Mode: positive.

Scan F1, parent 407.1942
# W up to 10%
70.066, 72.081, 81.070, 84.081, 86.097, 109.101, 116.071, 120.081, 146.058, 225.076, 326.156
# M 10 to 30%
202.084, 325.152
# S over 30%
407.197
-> Ion C22H28N2NaO4+, likely [M+Na]+ of C22H28N2O4; structure open. This ion alone may not settle the call. (p = 0.77). Retention time: 166 s.
Fragment ions: 70.066 = C4H8N+ | 72.081 = C4H10N+ | 81.070 = C6H9+ | 84.081 = C5H10N+ | 86.097 = C5H12N+ | 109.101 = C8H13+ | 116.071 = C5H10NO2+ | 120.081 = C8H10N+ | 146.058 = C7H9NNaO+ | 202.084 = C10H13NNaO2+ | 225.076 = C12H12NNaO2+• | 325.152 = C17H22N2NaO3+ loss of C5H6O | 407.197 = precursor

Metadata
Organism or sample type: Mus musculus
Mass spectrometer: Q Exactive
Study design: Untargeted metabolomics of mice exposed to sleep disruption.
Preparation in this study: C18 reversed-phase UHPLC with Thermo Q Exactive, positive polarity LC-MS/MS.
Treatment: sleep disruption (group not specified)
Method: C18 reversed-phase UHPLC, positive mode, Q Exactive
Strain: C57BL/6N
Title: ONR MouseStudy
